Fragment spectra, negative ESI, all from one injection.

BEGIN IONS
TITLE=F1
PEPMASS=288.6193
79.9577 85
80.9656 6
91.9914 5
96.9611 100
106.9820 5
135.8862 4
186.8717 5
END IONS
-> Likely multiply charged ion. Another ion of the same compound would help confirm this. Confidence 0.90. Retention time: 7.9 min. CE 53.

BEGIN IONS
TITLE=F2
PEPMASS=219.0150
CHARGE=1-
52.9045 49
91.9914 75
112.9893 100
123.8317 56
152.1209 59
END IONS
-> Tentative composition C7H7O8-. A better scan would help confirm this. Retention time: 7.7 min. CE 53.

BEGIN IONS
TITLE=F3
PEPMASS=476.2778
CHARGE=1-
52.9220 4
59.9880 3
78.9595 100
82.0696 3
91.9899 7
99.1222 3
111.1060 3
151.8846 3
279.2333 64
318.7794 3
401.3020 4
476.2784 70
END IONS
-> A weak lead: LPE 18:2, C23H44NO7P, [M-H]-. Confidence 0.52. Retention time: 7.7 min. CE 53.
Peak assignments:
m/z 476.2784 C23H43NO7P- precursor
m/z 279.2333 C18H31O2-
m/z 78.9595 O3P-

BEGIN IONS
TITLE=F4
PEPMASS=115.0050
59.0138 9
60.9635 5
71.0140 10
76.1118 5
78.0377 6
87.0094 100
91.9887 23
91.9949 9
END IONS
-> Neutral losses: CO to 87.0094. Fragments with one fitting formula: 71.0140 C3H3O2-, 59.0138 C2H3O2-. Formula: undetermined. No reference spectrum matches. Retention time: 7.8 min. CE 53.

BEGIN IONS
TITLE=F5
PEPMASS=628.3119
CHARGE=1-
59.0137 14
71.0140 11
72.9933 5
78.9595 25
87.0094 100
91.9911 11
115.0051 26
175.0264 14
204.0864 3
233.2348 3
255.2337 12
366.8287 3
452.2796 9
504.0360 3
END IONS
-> Fragments with one fitting formula: 72.9933 C2HO3-, 71.0140 C3H3O2-, 59.0137 C2H3O2-. Formula: undetermined. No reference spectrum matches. Retention time: 7.8 min. CE 53.

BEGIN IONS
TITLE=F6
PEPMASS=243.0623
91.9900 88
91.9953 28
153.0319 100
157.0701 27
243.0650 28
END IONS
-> Tentative composition C9H11N2O6-. Retention time: 7.8 min. CE 53.

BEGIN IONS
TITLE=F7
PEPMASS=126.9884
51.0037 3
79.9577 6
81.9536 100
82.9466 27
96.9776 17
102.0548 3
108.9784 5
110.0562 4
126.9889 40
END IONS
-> Likely inorganic or metal-containing ion. Confidence 0.80. Retention time: 7.7 min. CE 53.

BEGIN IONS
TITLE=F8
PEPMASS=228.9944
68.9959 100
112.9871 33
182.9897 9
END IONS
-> Tentative composition C4H3F6O4-. Confidence 0.84. Retention time: 7.7 min. CE 53.
Peak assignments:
m/z 182.9897 C3HF6O2-
m/z 68.9959 CF3-

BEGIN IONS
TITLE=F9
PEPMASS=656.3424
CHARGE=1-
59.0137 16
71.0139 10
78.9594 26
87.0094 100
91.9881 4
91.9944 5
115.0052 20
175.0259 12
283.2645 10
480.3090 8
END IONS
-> Fragments with one fitting formula: 71.0139 C3H3O2-, 59.0137 C2H3O2-. Formula: undetermined. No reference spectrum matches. Retention time: 7.8 min. CE 53.

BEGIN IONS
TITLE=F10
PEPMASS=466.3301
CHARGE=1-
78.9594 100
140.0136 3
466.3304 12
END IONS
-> A weak lead: LPE O-18:0, C23H50NO6P, [M-H]-. Confidence 0.65. Retention time: 7.9 min. CE 53.
Peak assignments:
m/z 466.3304 C23H49NO6P- precursor
m/z 78.9594 O3P-

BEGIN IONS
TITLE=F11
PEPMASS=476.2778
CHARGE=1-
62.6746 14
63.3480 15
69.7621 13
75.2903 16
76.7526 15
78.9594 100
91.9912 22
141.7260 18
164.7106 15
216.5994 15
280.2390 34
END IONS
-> Ion formula C23H43NO7P-; adduct and structure open. A better scan would help confirm this. Retention time: 7.7 min. CE 53.

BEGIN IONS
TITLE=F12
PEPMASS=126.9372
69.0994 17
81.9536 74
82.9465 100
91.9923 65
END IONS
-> Likely inorganic or metal-containing ion. Confidence 0.65. Retention time: 7.7 min. CE 53.

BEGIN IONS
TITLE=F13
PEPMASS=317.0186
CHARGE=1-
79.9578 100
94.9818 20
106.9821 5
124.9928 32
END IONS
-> Likely inorganic or metal-containing ion. Confidence 0.80. Retention time: 7.6 min. CE 53.

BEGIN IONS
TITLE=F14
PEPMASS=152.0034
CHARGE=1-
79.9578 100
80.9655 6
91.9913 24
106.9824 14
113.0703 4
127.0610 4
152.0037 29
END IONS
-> Likely inorganic or metal-containing ion. Confidence 0.80. Retention time: 7.6 min. CE 53.

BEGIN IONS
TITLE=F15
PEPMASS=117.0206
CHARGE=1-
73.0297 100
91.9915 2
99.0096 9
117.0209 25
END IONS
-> Tentative composition C5HN4-. Another ion of the same compound would help confirm this. Retention time: 7.9 min. CE 53.

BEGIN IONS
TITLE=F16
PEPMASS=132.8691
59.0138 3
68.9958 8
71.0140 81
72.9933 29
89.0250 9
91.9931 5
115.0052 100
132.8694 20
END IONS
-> Formula: undetermined. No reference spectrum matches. The spectrum may be mixed. Retention time: 7.9 min. CE 53.

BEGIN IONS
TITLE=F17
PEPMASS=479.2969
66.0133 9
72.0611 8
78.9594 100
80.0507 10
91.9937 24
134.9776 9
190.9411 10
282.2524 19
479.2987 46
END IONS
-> A weak lead: LPE 18:1, C23H46NO7P, [M-H]-. The selected precursor is its M+1 isotope peak. Confidence 0.66. Retention time: 7.8 min. CE 53.

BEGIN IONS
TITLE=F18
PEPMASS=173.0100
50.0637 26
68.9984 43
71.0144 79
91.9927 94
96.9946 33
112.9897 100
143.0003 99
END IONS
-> Ion formula C6H5O6-; adduct and structure open. Retention time: 7.8 min. CE 53.

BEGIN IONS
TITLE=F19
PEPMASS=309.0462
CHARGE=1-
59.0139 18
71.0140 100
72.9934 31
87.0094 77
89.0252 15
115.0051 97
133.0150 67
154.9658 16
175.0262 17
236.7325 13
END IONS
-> Ion C10H13O11-, likely [M-H]- of C10H14O11; structure open. Confidence 0.80. Retention time: 7.7 min. CE 53.
Candidates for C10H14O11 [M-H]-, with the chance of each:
O=C(CC(O)C(=O)O)OC1OC(C(=O)O)C(O)C(O)C1O (in silico) (7%)
O=C(O)CC(O)C(=O)OC1OC(C(=O)O)C(O)C(O)C1O (in silico) (3%)
none of these (90%)
Peak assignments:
m/z 133.0150 C4H5O5-
m/z 89.0252 C3H5O3-
m/z 87.0094 C3H3O3-
m/z 72.9934 C2HO3-
m/z 71.0140 C3H3O2-
m/z 59.0139 C2H3O2-

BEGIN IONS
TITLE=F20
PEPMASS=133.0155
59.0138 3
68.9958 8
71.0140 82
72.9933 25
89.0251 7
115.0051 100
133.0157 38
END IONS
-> Tentative composition C5HN4O-. A better scan would help confirm this. Retention time: 8.0 min. CE 53.

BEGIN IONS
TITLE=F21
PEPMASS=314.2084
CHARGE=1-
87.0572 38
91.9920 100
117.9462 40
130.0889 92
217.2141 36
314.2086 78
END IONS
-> Tentative composition C15H28N3O4-. A better scan would help confirm this. Some main peaks are unassigned, so the spectrum may be mixed. Retention time: 8.0 min. CE 53.

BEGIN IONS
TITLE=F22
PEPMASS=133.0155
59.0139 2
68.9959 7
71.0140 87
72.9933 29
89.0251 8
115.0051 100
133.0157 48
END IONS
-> Tentative composition C5HN4O-. A better scan would help confirm this. Retention time: 7.6 min. CE 53.

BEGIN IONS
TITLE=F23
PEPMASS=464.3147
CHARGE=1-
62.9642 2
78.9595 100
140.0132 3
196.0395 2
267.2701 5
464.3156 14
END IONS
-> Ion C23H47NO6P-, likely [M-H]- of C23H48NO6P; structure open. Confidence 0.99. Retention time: 7.6 min. CE 53.
Peak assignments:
m/z 464.3156 C23H47NO6P- precursor
m/z 267.2701 C18H35O-
m/z 78.9595 O3P-

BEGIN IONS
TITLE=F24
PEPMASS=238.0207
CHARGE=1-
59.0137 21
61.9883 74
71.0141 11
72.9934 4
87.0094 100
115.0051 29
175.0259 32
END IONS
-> Tentative composition C6H8NO9-. Confidence 0.51. Retention time: 8.0 min. CE 53.
Peak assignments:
m/z 87.0094 C3H3O3-
m/z 72.9934 C2HO3-
m/z 71.0141 C3H3O2-
m/z 59.0137 C2H3O2-

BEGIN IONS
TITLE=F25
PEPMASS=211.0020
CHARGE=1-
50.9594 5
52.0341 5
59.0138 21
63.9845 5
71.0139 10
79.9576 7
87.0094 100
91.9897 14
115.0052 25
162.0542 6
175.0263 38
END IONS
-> Tentative composition C6H8ClO6-. Confidence 0.65. Retention time: 7.7 min. CE 53.
Candidates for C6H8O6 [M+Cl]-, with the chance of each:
Ascorbic acid, O=C1OC(C(O)CO)C(O)=C1O (38%)
none of these (62%)
Peak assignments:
m/z 87.0094 C3H3O3-
m/z 71.0139 C3H3O2-
m/z 59.0138 C2H3O2-

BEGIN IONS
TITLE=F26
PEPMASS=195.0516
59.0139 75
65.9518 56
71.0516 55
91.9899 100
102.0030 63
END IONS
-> Tentative composition C6H11O7-. A better scan would help confirm this. Confidence 0.79. Retention time: 7.7 min. CE 53.
Peak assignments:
m/z 59.0139 C2H3O2-

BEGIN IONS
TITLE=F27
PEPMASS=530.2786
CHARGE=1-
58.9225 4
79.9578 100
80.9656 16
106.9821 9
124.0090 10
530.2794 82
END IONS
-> Ion C26H44NO8S-, likely [M-H]- of C26H45NO8S; structure open. Class: Steroids and steroid derivatives. Confidence 0.83. Retention time: 7.7 min. CE 53.
Peak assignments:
m/z 530.2794 C26H44NO8S- precursor
m/z 80.9656 HO3S-

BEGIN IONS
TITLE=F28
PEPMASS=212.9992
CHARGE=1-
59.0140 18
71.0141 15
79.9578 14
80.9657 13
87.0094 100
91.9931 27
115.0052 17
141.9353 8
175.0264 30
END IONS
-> Fragments with one fitting formula: 71.0141 C3H3O2-, 59.0140 C2H3O2-. Formula: undetermined. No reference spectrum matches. Retention time: 7.8 min. CE 53.

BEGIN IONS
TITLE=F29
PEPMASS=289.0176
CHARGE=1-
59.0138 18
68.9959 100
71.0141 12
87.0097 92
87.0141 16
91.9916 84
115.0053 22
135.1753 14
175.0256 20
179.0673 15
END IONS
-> Likely Ascorbic acid, O=C1OC(C(O)CO)C(O)=C1O or a close isomer (C6H8O6, [M+CF3COO]-). Another ion of the same compound would help confirm this. Confidence 0.73. Retention time: 7.8 min. CE 53.
Peak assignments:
m/z 115.0053 CH4FO5-
m/z 87.0097 C3H3O3-
m/z 71.0141 C3H3O2-
m/z 68.9959 CF3-
m/z 59.0138 C2H3O2-

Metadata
Acquired on: Thermo Q Exactive Orbitrap
Sample: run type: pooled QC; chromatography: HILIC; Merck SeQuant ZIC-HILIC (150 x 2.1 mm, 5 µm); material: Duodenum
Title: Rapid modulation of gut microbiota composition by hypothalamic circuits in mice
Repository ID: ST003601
